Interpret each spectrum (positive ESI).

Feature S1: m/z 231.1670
**top (>70%)** 72.080 [C4H10N+]
**mid (10-30%)** 86.096 [C5H12N+]
**low (<10%)** 44.049 [C2H6N+] / 83.061 [C4H7N2+] / 90.054 / 103.054 [C8H7+] / 107.048 [C7H7O+] / 132.101 [C6H14NO2+ (loss of C5H9NO)] / 201.067 / 214.036 / 216.089
Assignment: C11H23N2O3+; most likely C11H22N2O3 as [M+H]+. No structure assigned. Class: Carboxylic acids and derivatives. Eluted at 2.6 min.

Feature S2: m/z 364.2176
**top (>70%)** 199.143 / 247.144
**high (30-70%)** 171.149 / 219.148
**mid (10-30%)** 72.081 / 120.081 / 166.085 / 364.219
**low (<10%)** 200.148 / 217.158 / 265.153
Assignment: By mass alone: 120.081 C8H10N+, 72.081 C4H10N+. Possible markers: 120.081 (phenylalanine immonium). Eluted at 3.0 min.

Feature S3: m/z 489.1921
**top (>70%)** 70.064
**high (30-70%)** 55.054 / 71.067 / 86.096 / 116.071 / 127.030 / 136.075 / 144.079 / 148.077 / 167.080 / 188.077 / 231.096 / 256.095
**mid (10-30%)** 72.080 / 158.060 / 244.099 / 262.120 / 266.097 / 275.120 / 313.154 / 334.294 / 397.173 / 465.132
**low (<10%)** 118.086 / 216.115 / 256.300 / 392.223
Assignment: By mass alone: 118.086 C5H12NO2+, 116.071 C5H10NO2+, 86.096 C5H12N+, 72.080 C4H10N+, 70.064 C4H8N+, 55.054 C4H7+. Possible markers: 86.096 (leucine or isoleucine immonium), 70.064 (proline immonium). Eluted at 3.1 min.

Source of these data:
Organism: Penicillium atrosanguineum
Mass spectrometer: 6545 Q-TOF LC/MS
Preparation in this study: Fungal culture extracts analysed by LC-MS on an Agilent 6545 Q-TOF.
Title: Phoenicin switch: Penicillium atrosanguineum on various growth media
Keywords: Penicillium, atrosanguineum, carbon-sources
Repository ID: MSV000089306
